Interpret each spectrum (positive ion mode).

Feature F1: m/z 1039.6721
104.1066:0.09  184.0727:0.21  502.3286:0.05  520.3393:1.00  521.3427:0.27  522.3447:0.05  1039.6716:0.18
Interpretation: Best ion formula, uncertain: C52H101N2O14P2+. Some main peaks are unassigned, so the spectrum may be mixed. Retention time: 379 s.

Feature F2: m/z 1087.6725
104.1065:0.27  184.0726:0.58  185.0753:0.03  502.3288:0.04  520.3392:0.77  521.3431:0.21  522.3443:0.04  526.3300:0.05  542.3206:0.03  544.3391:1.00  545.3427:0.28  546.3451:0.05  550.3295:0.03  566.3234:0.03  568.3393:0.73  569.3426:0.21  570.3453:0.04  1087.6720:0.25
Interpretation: The ion is C56H101N2O14P2+. A better scan would help confirm this. Some main peaks are unassigned, so the spectrum may be mixed. Retention time: 380 s.

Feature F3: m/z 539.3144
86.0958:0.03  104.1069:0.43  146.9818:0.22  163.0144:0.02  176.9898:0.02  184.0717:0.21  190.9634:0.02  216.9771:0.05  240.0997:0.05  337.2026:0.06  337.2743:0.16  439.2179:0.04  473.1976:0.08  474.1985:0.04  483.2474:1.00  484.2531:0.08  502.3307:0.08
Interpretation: Best ion formula, uncertain: C27H48NaO9+. This ion alone may not settle the call. Some main peaks are unassigned, so the spectrum may be mixed. Retention time: 382 s.

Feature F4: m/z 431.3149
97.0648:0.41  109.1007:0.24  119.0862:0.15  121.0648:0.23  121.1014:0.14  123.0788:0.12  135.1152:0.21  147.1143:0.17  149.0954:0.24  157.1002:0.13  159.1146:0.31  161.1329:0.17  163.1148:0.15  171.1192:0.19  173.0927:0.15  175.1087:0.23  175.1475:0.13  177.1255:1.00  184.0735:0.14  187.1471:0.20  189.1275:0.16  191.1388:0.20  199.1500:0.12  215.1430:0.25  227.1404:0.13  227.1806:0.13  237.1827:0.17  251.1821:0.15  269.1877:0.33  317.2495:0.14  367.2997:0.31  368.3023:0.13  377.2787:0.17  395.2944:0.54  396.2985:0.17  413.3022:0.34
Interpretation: [M+H]+ of C27H42O4, probably CC(CCCC(C)C1CCC2C3C(O)CC4=CC(=O)CCC4(C)C3CCC12C)C(=O)O. Retention time: 384 s.
Peak formulas, by exact mass: 413.3022 = C27H41O3+ (loss of H2O) | 395.2944 = C27H39O2+ (loss of 2 H2O) | 367.2997 = C26H39O+ (loss of CH2O2 + H2O) | 317.2495 = C21H33O2+ | 269.1877 = C19H25O+ | 237.1827 = C15H25O2+ | 227.1806 = C17H23+ | 227.1404 = C16H19O+ | 215.1430 = C15H19O+ | 189.1275 = C13H17O+ | 187.1471 = C14H19+ | 177.1255 = C12H17O+ | 175.1475 = C13H19+ | 161.1329 = C12H17+ | 157.1002 = C12H13+ | 149.0954 = C10H13O+ | 135.1152 = C10H15+ | 123.0788 = C8H11O+ | 121.1014 = C9H13+ | 121.0648 = C8H9O+ | 119.0862 = C9H11+ | 109.1007 = C8H13+ | 97.0648 = C6H9O+
Structure candidates for C27H42O4 [M+H]+, most likely first: CC(CCCC(C)C1CCC2C3C(O)CC4=CC(=O)CCC4(C)C3CCC12C)C(=O)O (0.80) | not listed (0.20)

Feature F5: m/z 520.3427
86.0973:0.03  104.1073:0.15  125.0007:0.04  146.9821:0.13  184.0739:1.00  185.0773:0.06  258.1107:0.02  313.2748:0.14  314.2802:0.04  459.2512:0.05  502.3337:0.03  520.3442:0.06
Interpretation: A weak lead: LPC 18:2, C26H50NO7P, [M+H]+. Retention time: 387 s.
Peak formulas, by exact mass: 520.3442 = C26H51NO7P+ (precursor) | 313.2748 = C19H37O3+ | 104.1073 = C5H14NO+

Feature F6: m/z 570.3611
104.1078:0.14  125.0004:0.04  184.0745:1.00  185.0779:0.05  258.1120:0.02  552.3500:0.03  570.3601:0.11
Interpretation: C30H53NO7P+; most likely C30H52NO7P as [M+H]+. No structure assigned. Class: Glycerophospholipids. Retention time: 389 s.
Peak formulas, by exact mass: 570.3601 = C30H53NO7P+ (precursor) | 104.1078 = C5H14NO+

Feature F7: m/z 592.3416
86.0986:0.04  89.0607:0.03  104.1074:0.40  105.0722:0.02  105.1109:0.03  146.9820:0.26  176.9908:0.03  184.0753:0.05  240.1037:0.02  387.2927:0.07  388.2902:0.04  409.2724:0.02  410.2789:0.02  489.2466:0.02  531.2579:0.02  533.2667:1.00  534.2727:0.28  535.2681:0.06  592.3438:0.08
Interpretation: A weak lead: LPC 22:5, C30H52NO7P, [M+Na]+. Retention time: 390 s.
Peak formulas, by exact mass: 533.2667 = C27H43NaO7P+ (loss of C3H9N) | 184.0753 = C12H10NO+ | 146.9820 = C2H5NaO4P+ | 104.1074 = C5H14NO+

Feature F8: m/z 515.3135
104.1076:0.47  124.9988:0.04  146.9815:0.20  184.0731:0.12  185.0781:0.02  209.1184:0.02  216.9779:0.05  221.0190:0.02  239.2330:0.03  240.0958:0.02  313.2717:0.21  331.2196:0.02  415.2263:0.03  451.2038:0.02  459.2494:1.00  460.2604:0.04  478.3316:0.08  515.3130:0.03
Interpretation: Precursor loses C4H8 to 459.2494. By mass alone: 104.1076 C5H14NO+. Often a marker: 104.1076 (choline); isomers are possible. Retention time: 397 s.

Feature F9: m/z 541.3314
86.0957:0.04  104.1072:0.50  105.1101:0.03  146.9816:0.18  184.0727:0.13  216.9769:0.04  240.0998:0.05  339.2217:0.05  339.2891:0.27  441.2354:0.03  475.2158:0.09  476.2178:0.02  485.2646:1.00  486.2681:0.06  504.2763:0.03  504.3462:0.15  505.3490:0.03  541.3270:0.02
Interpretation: Precursor loses C4H8 to 485.2646. By mass alone: 104.1072 C5H14NO+. Often a marker: 104.1072 (choline); isomers are possible. Retention time: 403 s.

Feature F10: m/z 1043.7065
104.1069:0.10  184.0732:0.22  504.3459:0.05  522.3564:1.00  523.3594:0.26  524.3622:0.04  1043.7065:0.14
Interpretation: The ion is C52H105N2O14P2+. Some main peaks are unassigned, so the spectrum may be mixed. Retention time: 404 s.

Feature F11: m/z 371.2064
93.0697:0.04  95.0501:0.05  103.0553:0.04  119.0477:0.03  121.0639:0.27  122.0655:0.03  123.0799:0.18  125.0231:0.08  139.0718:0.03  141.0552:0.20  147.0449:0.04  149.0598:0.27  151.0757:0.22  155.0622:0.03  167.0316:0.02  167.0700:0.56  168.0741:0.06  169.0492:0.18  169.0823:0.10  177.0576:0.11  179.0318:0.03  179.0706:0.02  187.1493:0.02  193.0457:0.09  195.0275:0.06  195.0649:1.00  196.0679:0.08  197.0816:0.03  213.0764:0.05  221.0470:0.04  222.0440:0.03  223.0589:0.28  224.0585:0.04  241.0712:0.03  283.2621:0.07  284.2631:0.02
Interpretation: Best ion formula, uncertain: C19H31O7+. Retention time: 409 s.
Peak formulas, by exact mass: 213.0764 = C10H13O5+ | 195.0649 = C10H11O4+ | 195.0275 = C9H7O5+ | 169.0492 = C8H9O4+ | 167.0700 = C9H11O3+ | 151.0757 = C9H11O2+ | 149.0598 = C9H9O2+ | 147.0449 = C9H7O2+ | 141.0552 = C7H9O3+ | 125.0231 = C6H5O3+ | 123.0799 = C8H11O+ | 121.0639 = C8H9O+ | 95.0501 = C6H7O+

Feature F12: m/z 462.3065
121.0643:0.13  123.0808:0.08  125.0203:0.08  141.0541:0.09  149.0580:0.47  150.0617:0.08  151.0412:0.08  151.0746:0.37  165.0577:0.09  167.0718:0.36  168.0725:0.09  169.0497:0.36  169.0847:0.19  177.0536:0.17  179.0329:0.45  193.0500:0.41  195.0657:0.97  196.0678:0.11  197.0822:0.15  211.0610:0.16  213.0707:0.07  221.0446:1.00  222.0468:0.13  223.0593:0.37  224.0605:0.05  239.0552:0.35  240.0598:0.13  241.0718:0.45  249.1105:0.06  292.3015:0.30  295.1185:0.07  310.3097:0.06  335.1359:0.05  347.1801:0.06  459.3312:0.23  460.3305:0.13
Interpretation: Best ion formula, uncertain: C23H44NO8+. Retention time: 411 s.
Peak formulas, by exact mass: 310.3097 = C20H40NO+ | 292.3015 = C20H38N+ | 249.1105 = C14H17O4+ | 241.0718 = C11H13O6+ | 239.0552 = C11H11O6+ | 223.0593 = C11H11O5+ | 221.0446 = C11H9O5+ | 211.0610 = C10H11O5+ | 195.0657 = C10H11O4+ | 193.0500 = C10H9O4+ | 179.0329 = C9H7O4+ | 177.0536 = C10H9O3+ | 169.0847 = C9H13O3+ | 169.0497 = C8H9O4+ | 151.0746 = C9H11O2+ | 149.0580 = C9H9O2+ | 141.0541 = C7H9O3+ | 123.0808 = C8H11O+ | 121.0643 = C8H9O+

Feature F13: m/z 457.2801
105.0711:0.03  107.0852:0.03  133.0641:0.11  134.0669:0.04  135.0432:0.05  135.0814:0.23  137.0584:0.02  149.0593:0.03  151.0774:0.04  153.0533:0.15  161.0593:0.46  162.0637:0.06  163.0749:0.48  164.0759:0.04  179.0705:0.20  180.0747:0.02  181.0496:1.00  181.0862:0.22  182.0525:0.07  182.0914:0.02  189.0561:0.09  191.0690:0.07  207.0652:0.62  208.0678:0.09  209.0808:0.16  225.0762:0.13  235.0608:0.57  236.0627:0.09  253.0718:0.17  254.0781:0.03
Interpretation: Best ion formula, uncertain: C24H41O8+. Retention time: 419 s.
Peak formulas, by exact mass: 235.0608 = C12H11O5+ | 225.0762 = C11H13O5+ | 209.0808 = C11H13O4+ | 207.0652 = C11H11O4+ | 191.0690 = C11H11O3+ | 181.0862 = C10H13O3+ | 181.0496 = C9H9O4+ | 179.0705 = C10H11O3+ | 163.0749 = C10H11O2+ | 161.0593 = C10H9O2+ | 153.0533 = C8H9O3+ | 135.0814 = C9H11O+ | 135.0432 = C8H7O2+ | 133.0641 = C9H9O+

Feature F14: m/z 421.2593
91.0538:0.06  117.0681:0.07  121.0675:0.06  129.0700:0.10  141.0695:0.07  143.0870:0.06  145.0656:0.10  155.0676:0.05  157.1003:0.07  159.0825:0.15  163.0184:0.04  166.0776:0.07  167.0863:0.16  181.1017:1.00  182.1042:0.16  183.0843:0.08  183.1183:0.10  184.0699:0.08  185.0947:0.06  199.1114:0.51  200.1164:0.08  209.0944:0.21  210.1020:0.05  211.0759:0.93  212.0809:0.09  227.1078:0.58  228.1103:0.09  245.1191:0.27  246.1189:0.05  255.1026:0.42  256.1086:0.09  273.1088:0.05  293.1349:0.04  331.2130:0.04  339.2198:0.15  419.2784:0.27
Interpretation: By mass alone: 141.0695 C11H9+, 129.0700 C10H9+. Retention time: 419 s.

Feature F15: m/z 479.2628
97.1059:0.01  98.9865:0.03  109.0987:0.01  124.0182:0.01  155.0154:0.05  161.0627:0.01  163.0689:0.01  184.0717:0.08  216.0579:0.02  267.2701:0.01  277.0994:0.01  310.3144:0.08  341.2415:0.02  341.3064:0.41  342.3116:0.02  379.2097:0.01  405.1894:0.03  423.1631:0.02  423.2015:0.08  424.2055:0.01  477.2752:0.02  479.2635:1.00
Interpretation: The ion is C24H40NaO8+. This ion alone may not settle the call. Retention time: 420 s.

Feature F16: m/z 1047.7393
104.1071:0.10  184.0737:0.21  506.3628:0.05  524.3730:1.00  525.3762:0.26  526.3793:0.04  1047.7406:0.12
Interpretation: The ion is C52H109N2O14P2+. Some main peaks are unassigned, so the spectrum may be mixed. Retention time: 435 s.

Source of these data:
Source: Homo sapiens
MS platform: maXis
Material: plasma
Study: S aureus infection biomarkers
Accession: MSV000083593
